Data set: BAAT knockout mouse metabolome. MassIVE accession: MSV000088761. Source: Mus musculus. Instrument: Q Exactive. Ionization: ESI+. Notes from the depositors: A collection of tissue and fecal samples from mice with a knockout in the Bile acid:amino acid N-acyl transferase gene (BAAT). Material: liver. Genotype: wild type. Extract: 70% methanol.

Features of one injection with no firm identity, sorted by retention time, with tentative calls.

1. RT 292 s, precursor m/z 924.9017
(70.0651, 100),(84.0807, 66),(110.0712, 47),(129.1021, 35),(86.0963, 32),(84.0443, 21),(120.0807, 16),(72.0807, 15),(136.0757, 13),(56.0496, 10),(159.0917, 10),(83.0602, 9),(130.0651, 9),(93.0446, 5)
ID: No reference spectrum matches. No confident formula. Small ions: 159.0917 C10H11N2+, 136.0757 C8H10NO+, 130.0651 C9H8N+, 110.0712 C5H8N3+, 93.0446 C5H5N2+, 86.0963 C5H12N+, 84.0807 C5H10N+, 84.0443 C4H6NO+, 83.0602 C4H7N2+, 72.0807 C4H10N+, 70.0651 C4H8N+, 56.0496 C3H6N+. Often a marker: 110.0712 (histidine immonium), 86.0963 (leucine or isoleucine immonium), 84.0807 (lysine or pipecolate immonium); isomers are possible.

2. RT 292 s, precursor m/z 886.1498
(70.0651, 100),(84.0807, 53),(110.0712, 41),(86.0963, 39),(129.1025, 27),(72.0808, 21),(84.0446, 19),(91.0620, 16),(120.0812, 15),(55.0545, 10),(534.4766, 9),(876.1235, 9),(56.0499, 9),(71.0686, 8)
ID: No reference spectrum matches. No confident formula. Small ions: 110.0712 C5H8N3+, 86.0963 C5H12N+, 84.0807 C5H10N+, 84.0446 C4H6NO+, 72.0808 C4H10N+, 70.0651 C4H8N+, 56.0499 C3H6N+, 55.0545 C4H7+. Often a marker: 110.0712 (histidine immonium), 86.0963 (leucine or isoleucine immonium), 84.0807 (lysine or pipecolate immonium); isomers are possible.

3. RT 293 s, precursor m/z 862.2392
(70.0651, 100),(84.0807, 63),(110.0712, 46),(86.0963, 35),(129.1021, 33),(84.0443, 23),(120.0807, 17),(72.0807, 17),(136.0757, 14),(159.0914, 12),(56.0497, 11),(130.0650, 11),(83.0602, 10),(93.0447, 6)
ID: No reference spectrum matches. No confident formula. Small ions: 159.0914 C10H11N2+, 136.0757 C8H10NO+, 130.0650 C9H8N+, 110.0712 C5H8N3+, 93.0447 C5H5N2+, 86.0963 C5H12N+, 84.0807 C5H10N+, 84.0443 C4H6NO+, 83.0602 C4H7N2+, 72.0807 C4H10N+, 70.0651 C4H8N+, 56.0497 C3H6N+. Often a marker: 110.0712 (histidine immonium), 86.0963 (leucine or isoleucine immonium), 84.0807 (lysine or pipecolate immonium); isomers are possible.

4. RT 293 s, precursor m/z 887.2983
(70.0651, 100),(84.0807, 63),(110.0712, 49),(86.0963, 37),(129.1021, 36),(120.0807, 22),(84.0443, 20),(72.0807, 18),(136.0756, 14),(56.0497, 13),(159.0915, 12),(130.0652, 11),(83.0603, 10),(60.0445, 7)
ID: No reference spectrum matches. No confident formula. Small ions: 159.0915 C10H11N2+, 136.0756 C8H10NO+, 130.0652 C9H8N+, 110.0712 C5H8N3+, 86.0963 C5H12N+, 84.0807 C5H10N+, 84.0443 C4H6NO+, 83.0603 C4H7N2+, 72.0807 C4H10N+, 70.0651 C4H8N+, 60.0445 C2H6NO+, 56.0497 C3H6N+. Often a marker: 110.0712 (histidine immonium), 86.0963 (leucine or isoleucine immonium), 84.0807 (lysine or pipecolate immonium); isomers are possible.

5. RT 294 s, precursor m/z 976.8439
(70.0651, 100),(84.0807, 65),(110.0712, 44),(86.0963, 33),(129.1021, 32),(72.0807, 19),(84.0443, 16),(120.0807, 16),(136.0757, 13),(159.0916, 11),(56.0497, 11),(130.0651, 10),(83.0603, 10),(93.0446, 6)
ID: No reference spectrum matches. No confident formula. Small ions: 159.0916 C10H11N2+, 136.0757 C8H10NO+, 130.0651 C9H8N+, 110.0712 C5H8N3+, 93.0446 C5H5N2+, 86.0963 C5H12N+, 84.0807 C5H10N+, 84.0443 C4H6NO+, 83.0603 C4H7N2+, 72.0807 C4H10N+, 70.0651 C4H8N+, 56.0497 C3H6N+. Often a marker: 110.0712 (histidine immonium), 86.0963 (leucine or isoleucine immonium), 84.0807 (lysine or pipecolate immonium); isomers are possible.

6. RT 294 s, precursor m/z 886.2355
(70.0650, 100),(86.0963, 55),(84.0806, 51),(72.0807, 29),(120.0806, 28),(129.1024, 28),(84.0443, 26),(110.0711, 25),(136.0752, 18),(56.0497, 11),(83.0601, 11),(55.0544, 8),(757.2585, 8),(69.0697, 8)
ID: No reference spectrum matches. No confident formula. Small ions: 110.0711 C5H8N3+, 86.0963 C5H12N+, 84.0806 C5H10N+, 84.0443 C4H6NO+, 83.0601 C4H7N2+, 72.0807 C4H10N+, 70.0650 C4H8N+, 69.0697 C5H9+, 56.0497 C3H6N+, 55.0544 C4H7+. Often a marker: 110.0711 (histidine immonium), 86.0963 (leucine or isoleucine immonium), 84.0806 (lysine or pipecolate immonium); isomers are possible.

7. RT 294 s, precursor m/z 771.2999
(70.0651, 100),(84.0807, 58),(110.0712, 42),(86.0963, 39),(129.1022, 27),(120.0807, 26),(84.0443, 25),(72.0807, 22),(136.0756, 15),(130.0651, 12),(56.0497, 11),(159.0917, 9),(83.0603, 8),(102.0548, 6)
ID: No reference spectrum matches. No confident formula. Small ions: 159.0917 C10H11N2+, 136.0756 C8H10NO+, 130.0651 C9H8N+, 110.0712 C5H8N3+, 102.0548 C4H8NO2+, 86.0963 C5H12N+, 84.0807 C5H10N+, 84.0443 C4H6NO+, 83.0603 C4H7N2+, 72.0807 C4H10N+, 70.0651 C4H8N+, 56.0497 C3H6N+. Often a marker: 136.0756 (tyrosine immonium), 110.0712 (histidine immonium), 86.0963 (leucine or isoleucine immonium); isomers are possible.

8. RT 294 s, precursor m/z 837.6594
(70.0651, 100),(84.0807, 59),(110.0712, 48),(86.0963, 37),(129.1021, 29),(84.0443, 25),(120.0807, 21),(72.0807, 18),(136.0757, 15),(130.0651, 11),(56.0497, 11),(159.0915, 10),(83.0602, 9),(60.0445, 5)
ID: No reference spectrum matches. No confident formula. Small ions: 159.0915 C10H11N2+, 136.0757 C8H10NO+, 130.0651 C9H8N+, 110.0712 C5H8N3+, 86.0963 C5H12N+, 84.0807 C5H10N+, 84.0443 C4H6NO+, 83.0602 C4H7N2+, 72.0807 C4H10N+, 70.0651 C4H8N+, 60.0445 C2H6NO+, 56.0497 C3H6N+. Often a marker: 136.0757 (tyrosine immonium), 110.0712 (histidine immonium), 86.0963 (leucine or isoleucine immonium); isomers are possible.
